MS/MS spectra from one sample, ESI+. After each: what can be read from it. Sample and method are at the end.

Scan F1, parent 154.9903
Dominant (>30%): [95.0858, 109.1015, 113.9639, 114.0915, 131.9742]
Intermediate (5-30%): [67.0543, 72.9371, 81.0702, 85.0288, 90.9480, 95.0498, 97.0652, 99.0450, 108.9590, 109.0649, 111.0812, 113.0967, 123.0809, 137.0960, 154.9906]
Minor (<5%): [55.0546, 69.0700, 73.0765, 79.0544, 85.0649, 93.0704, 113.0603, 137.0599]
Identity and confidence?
Reads as iron adduct ion (FeC4H7N2O+). This scan alone may not settle the call. (p = 0.91). Retention 4.7 min.

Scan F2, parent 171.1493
Dominant (>30%): [72.0444 [C3H6NO+ (loss of C6H13N)], 89.0711 [C3H9N2O+ (loss of C6H10)], 171.1491 [precursor]]
Intermediate (5-30%): [83.0856 [C6H11+ (loss of C3H8N2O)]]
Minor (<5%): [55.0545 [C4H7+], 93.0700, 111.0807 [C7H11O+ (loss of C2H8N2)], 125.0960, 153.0912]
Annotation?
[M+H]+ of C9H18N2O; a weak lead is 3-Cyclohexyl-1,1-dimethylurea, CN(C)C(=O)NC1CCCCC1 or something close to it. (p = 0.57). Retention 4.6 min.
Candidates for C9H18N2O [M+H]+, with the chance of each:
3-Cyclohexyl-1,1-dimethylurea, CN(C)C(=O)NC1CCCCC1 0.33
not listed 0.67

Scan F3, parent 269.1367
Dominant (>30%): [269.1362 [precursor]]
Intermediate (5-30%): [95.0858 [C7H11+], 101.0601 [C5H9O2+], 107.0859 [C8H11+], 109.0650 [C7H9O+], 109.1015 [C8H13+], 121.1014, 123.0417 [C5H8NaO2+], 123.0806, 125.0598 [C7H9O2+], 137.0573 [C6H10NaO2+], 165.0912 [C10H13O2+], 167.1066 [C10H15O2+], 181.0834 [C8H14NaO3+ (loss of C4H8O2)], 195.0996 [C9H16NaO3+ (loss of C3H6O2)], 209.1159 [C10H18NaO3+ (loss of C2H4O2)], 211.0948 [C9H16NaO4+ (loss of C3H6O)], 228.2314, 251.1998]
Minor (<5%): [97.0651 [C6H9O+], 111.0445 [C6H7O2+], 135.1169 [C10H15+], 169.0861 [C9H13O3+], 187.1125, 191.1067 [C12H15O2+ (loss of H7NaO3)], 237.1098 [C11H18NaO4+ (loss of CH4O)], 251.1276, 251.1639]
Best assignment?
Ion formula probably C12H22NaO5+. (p = 0.60). Retention 4.4 min.

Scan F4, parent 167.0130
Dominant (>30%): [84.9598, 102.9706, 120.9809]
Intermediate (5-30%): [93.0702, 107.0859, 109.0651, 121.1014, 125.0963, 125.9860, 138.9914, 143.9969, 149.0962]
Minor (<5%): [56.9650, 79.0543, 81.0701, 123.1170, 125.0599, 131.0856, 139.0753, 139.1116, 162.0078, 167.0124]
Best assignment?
Likely inorganic or metal-containing ion. (p = 0.80). Retention 4.5 min.

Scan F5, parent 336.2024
Dominant (>30%): [97.0651 [C6H9O+], 99.0443 [C5H7O2+], 101.0600 [C5H9O2+], 115.0755 [C6H11O2+], 123.0805, 125.0596 [C7H9O2+], 169.0861 [C9H13O3+], 295.1155, 313.0342]
Intermediate (5-30%): [55.0544 [C4H7+], 57.0337 [C3H5O+], 59.0493 [C3H7O+], 69.0699 [C5H9+], 74.0965, 85.0285 [C4H5O2+], 95.0859 [C7H11+], 109.0651 [C7H9O+], 111.0444 [C6H7O2+], 113.0599 [C6H9O2+], 127.0754 [C7H11O2+], 137.0594 [C8H9O2+], 137.0957, 143.0704 [C7H11O3+], 145.0499 [C6H9O4+], 157.0858 [C8H13O3+], 203.0910 [C9H15O5+], 295.0236, 295.1518]
Identity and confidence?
Likely formula C15H26O7 ([M+NH4]+, ion C15H30NO7+). (p = 0.87). Retention 4.4 min.

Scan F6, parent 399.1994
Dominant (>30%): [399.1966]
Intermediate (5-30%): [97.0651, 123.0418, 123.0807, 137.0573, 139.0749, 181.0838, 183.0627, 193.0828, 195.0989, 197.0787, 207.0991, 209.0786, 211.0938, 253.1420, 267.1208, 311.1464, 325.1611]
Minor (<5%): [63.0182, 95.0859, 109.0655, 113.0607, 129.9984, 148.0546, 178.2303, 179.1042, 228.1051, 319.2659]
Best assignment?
Precursor loses C6H10O4 to 253.1420. Fragments with one fitting formula: 109.0655 C7H9O+, 97.0651 C6H9O+, 95.0859 C7H11+. Formula candidates: C18H32NaO8+ (87% of fragment height). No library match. Retention 4.8 min.

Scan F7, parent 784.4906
Dominant (>30%): [89.0598 [C4H9O2+ (piece *CCOCCO)], 133.0858 [C6H13O3+ (piece *CCOCCOCCO)]]
Intermediate (5-30%): [87.0443 [C4H7O2+], 107.0705 [C4H11O3+ (piece *OCCOCCO)], 131.0704 [C6H11O3+], 177.1119 [C8H17O4+ (piece *CCOCCOCCOCCO)]]
Minor (<5%): [73.0649, 130.0859, 175.0960, 221.1378, 767.4674, 784.4926 [precursor]]
Identity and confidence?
[M+NH4]+ of C34H70O18, probably HO-PEG17-OH, OCCOCCOCCOCCOCCOCCOCCOCCOCCOCCOCCOCCOCCOCCOCCOCCOCCO. Likely class: Organooxygen compounds. (p = 0.87). Retention 4.6 min.
Candidates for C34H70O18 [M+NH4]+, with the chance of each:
HO-PEG17-OH, OCCOCCOCCOCCOCCOCCOCCOCCOCCOCCOCCOCCOCCOCCOCCOCCOCCO 0.87
not listed 0.13

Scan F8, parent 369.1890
Dominant (>30%): [369.1882 [precursor]]
Intermediate (5-30%): [123.0419 [C5H8NaO2+], 123.0804, 181.0836 [C8H14NaO3+], 183.0626 [C7H12NaO4+], 195.0991 [C9H16NaO3+], 197.0783 [C8H14NaO4+], 209.0786 [C9H14NaO4+], 223.0944 [C10H16NaO4+], 237.1105 [C11H18NaO4+], 281.1351 [C13H22NaO5+ (loss of C4H8O2)], 295.1511 [C14H24NaO5+ (loss of C3H6O2)], 311.1458 [C14H24NaO6+ (loss of C3H6O)], 311.1805, 327.0757]
Minor (<5%): [163.0731 [C8H12NaO2+], 294.1470]
What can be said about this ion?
Likely formula C17H30O7 ([M+Na]+, ion C17H30NaO7+). (p = 0.77). Retention 4.4 min.

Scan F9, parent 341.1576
Dominant (>30%): [341.1572 [precursor]]
Intermediate (5-30%): [97.0651 [C6H9O+], 123.0417 [C5H8NaO2+], 181.0834 [C8H14NaO3+], 183.0628 [C7H12NaO4+], 193.0835 [C9H14NaO3+], 197.0785 [C8H14NaO4+], 209.0782 [C9H14NaO4+], 253.1407 [C12H22NaO4+ (loss of C3H4O3)]]
Minor (<5%): [81.0701 [C6H9+], 95.0858 [C7H11+], 101.0597 [C5H9O2+], 109.0648 [C7H9O+], 111.0811 [C7H11O+], 113.0600 [C6H9O2+], 115.0755 [C6H11O2+], 121.1012, 123.0806, 137.0579 [C6H10NaO2+], 137.0959, 139.0743, 155.0678 [C6H12NaO3+], 169.0860 [C9H13O3+], 179.1060 [C11H15O2+], 197.1156 [C9H18NaO3+], 237.1108 [C11H18NaO4+], 267.1214 [C12H20NaO5+ (loss of C3H6O2)], 323.1473 [C15H24NaO6+ (loss of H2O)]]
Which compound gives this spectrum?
Likely formula C15H26O7 ([M+Na]+, ion C15H26NaO7+). (p = 0.75). Retention 4.6 min.

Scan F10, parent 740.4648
Dominant (>30%): [89.0599 [C4H9O2+ (piece *CCOCCO)], 133.0859 [C6H13O3+ (piece *CCOCCOCCO)]]
Intermediate (5-30%): [87.0443 [C4H7O2+], 107.0705 [C4H11O3+ (piece *OCCOCCO)], 131.0702 [C6H11O3+], 177.1121 [C8H17O4+ (piece *CCOCCOCCOCCO)]]
Minor (<5%): [73.0648, 130.0863, 175.0965, 221.1387, 283.1750, 723.4402 [C32H67O17+ (loss of NH3)], 740.4607 [precursor]]
What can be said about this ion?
[M+NH4]+ of C32H66O17, probably HO-PEG16-OH, OCCOCCOCCOCCOCCOCCOCCOCCOCCOCCOCCOCCOCCOCCOCCOCCO. Likely class: Organooxygen compounds. (p = 0.84). Retention 4.4 min.
Candidates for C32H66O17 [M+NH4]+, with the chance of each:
HO-PEG16-OH, OCCOCCOCCOCCOCCOCCOCCOCCOCCOCCOCCOCCOCCOCCOCCOCCO 0.84
not listed 0.16

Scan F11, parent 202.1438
Dominant (>30%): [142.1227 [C8H16NO+ (loss of C2H4O2)], 167.1067 [C10H15O2+ (loss of H2O + NH3)], 170.1175 [C9H16NO2+ (loss of CH4O)]]
Intermediate (5-30%): [60.0810 [C3H10N+], 107.0857 [C8H11+ (loss of C2H9NO3)], 109.0648 [C7H9O+ (loss of C3H11NO2)], 121.1013, 125.0961 [C8H13O+ (loss of C2H7NO2)], 139.1115 [C9H15O+ (loss of CH5NO2)], 149.0961 [C10H13O+ (loss of 2 H2O + NH3)], 185.1171 [C10H17O3+ (loss of NH3)], 202.1431 [precursor]]
Minor (<5%): [79.0545, 85.0649, 86.0601, 97.1016, 111.0444, 115.0756, 123.1166, 131.0853, 142.0865, 143.0707, 153.0911, 185.0808]
Best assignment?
Composition C10H20NO3+; not identified further. This scan alone may not settle the call. (p = 0.96). Retention 4.5 min.

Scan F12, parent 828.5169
Dominant (>30%): [89.0598 [C4H9O2+ (piece *CCOCCO)], 133.0858 [C6H13O3+ (piece *CCOCCOCCO)]]
Intermediate (5-30%): [87.0443 [C4H7O2+], 107.0710 [C4H11O3+ (piece *OCCOCCO)], 131.0703 [C6H11O3+], 177.1123 [C8H17O4+ (piece *CCOCCOCCOCCO)]]
Minor (<5%): [73.0649, 111.9627, 117.0915, 130.0868, 175.0972 [C8H15O4+], 449.1349, 751.2651]
Best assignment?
[M+NH4]+ of C36H74O19, probably OCCOCCOCCOCCOCCOCCOCCOCCOCCOCCOCCOCCOCCOCCOCCOCCOCCOCCO. Likely class: Organooxygen compounds. (p = 0.70). Retention 4.7 min.
Candidates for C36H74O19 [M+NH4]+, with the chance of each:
OCCOCCOCCOCCOCCOCCOCCOCCOCCOCCOCCOCCOCCOCCOCCOCCOCCOCCO 0.70
not listed 0.30

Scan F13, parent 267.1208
Dominant (>30%): [169.0472 [C6H10NaO4+ (loss of C6H10O)], 267.1216 [precursor]]
Intermediate (5-30%): [95.0861 [C7H11+], 97.0653 [C6H9O+], 98.9845, 109.0655 [C7H9O+], 109.1021 [C8H13+], 113.0601 [C6H9O2+], 123.0803, 163.0733 [C8H12NaO2+], 169.0865 [C9H13O3+ (loss of C3H7NaO2)], 179.1054 [C9H16NaO2+ (loss of C3H4O3)], 193.0847 [C9H14NaO3+ (loss of C3H6O2)], 209.0784 [C9H14NaO4+ (loss of C3H6O)], 209.1182 [C12H17O3+ (loss of H3NaO2)], 249.1492]
Minor (<5%): [81.0702 [C6H9+], 107.0861 [C8H11+], 121.1017, 123.0422 [C5H8NaO2+], 137.0967, 147.0826, 151.0370 [C6H8NaO3+], 155.0477, 161.0960 [C11H13O+], 191.1071 [C12H15O2+ (loss of H5NaO3)], 249.1117, 249.1869]
Best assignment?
Likely formula C12H20O5 ([M+Na]+, ion C12H20NaO5+). (p = 0.83). Retention 4.3 min.

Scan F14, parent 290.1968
Dominant (>30%): [95.0858 [C7H11+], 97.0651 [C6H9O+], 99.0445 [C5H7O2+], 101.0601 [C5H9O2+], 113.0600 [C6H9O2+], 123.0806, 127.0755 [C7H11O2+], 169.0858, 227.1282 [C12H19O4+ (loss of C2H9NO)], 273.1338]
Intermediate (5-30%): [99.0810 [C6H11O+], 109.0652 [C7H9O+], 111.0448 [C6H7O2+], 111.0811 [C7H11O+], 115.0760 [C6H11O2+], 121.1014, 137.0957, 139.1114 [C9H15O+], 153.0918 [C9H13O2+], 157.0858 [C8H13O3+], 167.1071, 181.1224 [C11H17O2+], 195.1019 [C11H15O3+ (loss of C3H13NO2)], 213.1126 [C11H17O4+ (loss of C3H11NO)], 223.0970, 237.1129, 255.1234, 255.1599 [C14H23O4+ (loss of H2O + NH3)]]
What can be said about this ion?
Likely formula C14H24O5 ([M+NH4]+, ion C14H28NO5+). (p = 0.87). Retention 4.8 min.

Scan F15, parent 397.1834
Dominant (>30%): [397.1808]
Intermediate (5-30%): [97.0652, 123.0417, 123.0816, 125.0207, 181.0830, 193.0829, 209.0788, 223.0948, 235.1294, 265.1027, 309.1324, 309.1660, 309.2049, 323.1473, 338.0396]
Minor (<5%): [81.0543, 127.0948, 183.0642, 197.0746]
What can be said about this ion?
Precursor loses C6H10O5 to 235.1294. Fragments with one fitting formula: 97.0652 C6H9O+. No confident formula. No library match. Retention 4.7 min.

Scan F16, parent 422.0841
Dominant (>30%): [108.0447 [C6H6NO+], 156.0114 [C6H6NO2S+], 167.0702 [C9H11O3+], 235.0538 [C11H11N2O2S+], 267.0799 [C12H15N2O3S+], 422.0835 [precursor]]
Intermediate (5-30%): [68.0496 [C4H6N+], 92.0497 [C6H6N+], 266.0727]
Minor (<5%): [110.0604 [C6H8NO+], 140.0162, 233.0378]
Identity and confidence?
Likely formula C18H19N3O5S2 ([M+H]+, ion C18H20N3O5S2+). Likely class: Benzene and substituted derivatives. (p = 0.77). Retention 4.8 min.

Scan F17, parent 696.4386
Dominant (>30%): [89.0599 [C4H9O2+ (piece *CCOCCO)], 133.0859 [C6H13O3+ (piece *CCOCCOCCO)]]
Intermediate (5-30%): [87.0442 [C4H7O2+], 107.0705 [C4H11O3+ (piece *OCCOCCO)], 177.1121 [C8H17O4+ (piece *CCOCCOCCOCCO)], 679.4106 [C30H63O16+ (loss of NH3)]]
Minor (<5%): [73.0649, 130.0860, 131.0704 [C6H11O3+], 175.0966, 221.1384, 283.1755, 696.4383 [precursor]]
Annotation?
[M+NH4]+ of C30H62O16, probably HO-PEG15-OH, OCCOCCOCCOCCOCCOCCOCCOCCOCCOCCOCCOCCOCCOCCOCCO. Likely class: Organooxygen compounds. (p = 0.89). Retention 4.3 min.
Candidates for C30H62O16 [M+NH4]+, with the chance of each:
HO-PEG15-OH, OCCOCCOCCOCCOCCOCCOCCOCCOCCOCCOCCOCCOCCOCCOCCO 0.89
not listed 0.11

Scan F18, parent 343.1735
Dominant (>30%): [123.0417 [C5H8NaO2+], 197.0782 [C8H14NaO4+], 255.1209 [C11H20NaO5+ (loss of C4H8O2)], 343.1735 [precursor]]
Intermediate (5-30%): [59.0607, 95.0471 [C4H8NaO+], 95.0857 [C7H11+], 97.0651 [C6H9O+], 123.0806, 137.0576 [C6H10NaO2+], 139.0363 [C5H8NaO3+], 139.0737 [C6H12NaO2+], 181.0840 [C8H14NaO3+], 183.0627 [C7H12NaO4+], 211.0939 [C9H16NaO4+], 269.1377 [C14H21O5+ (loss of CH7NaO2)]]
Minor (<5%): [80.0236, 80.0301, 108.9569, 109.0649 [C7H9O+], 111.0444 [C6H7O2+], 113.0600 [C6H9O2+], 115.0750 [C6H11O2+], 163.0755 [C10H11O2+], 175.1117 [C12H15O+], 195.0997 [C9H16NaO3+], 197.1133, 331.7445]
Which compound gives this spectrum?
Ion formula probably C15H28NaO7+. (p = 0.59). Retention 4.8 min.

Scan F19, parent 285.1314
Dominant (>30%): [285.1314 [precursor]]
Intermediate (5-30%): [97.0652 [C6H9O+], 101.0602 [C5H9O2+], 109.0654 [C7H9O+], 113.0599 [C6H9O2+], 123.0417 [C5H8NaO2+], 123.0805, 137.0573 [C6H10NaO2+], 197.0784 [C8H14NaO4+ (loss of C4H8O2)], 209.1179 [C12H17O3+ (loss of H5NaO3)]]
Minor (<5%): [83.0857 [C6H11+], 93.0702 [C7H9+], 95.0858 [C7H11+], 99.0443 [C5H7O2+], 109.1013 [C8H13+], 111.0807 [C7H11O+], 115.0758 [C6H11O2+], 121.1015, 125.0598 [C7H9O2+], 139.0361 [C5H8NaO3+], 139.0746 [C8H11O2+], 164.8473, 165.0891 [C8H14NaO2+], 169.0869 [C9H13O3+], 207.1022 [C12H15O3+ (loss of H7NaO3)], 211.0947 [C9H16NaO4+ (loss of C3H6O2)], 225.7802, 267.1222]
Best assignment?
Ion formula probably C12H22NaO6+. (p = 0.60). Retention 4.6 min.

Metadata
MS platform: Q Exactive
Method: positive mode, Q Exactive, MS2 DDA
Run type: blank
Title: DOM LCMS Interlab Ring Trial - Lab 2
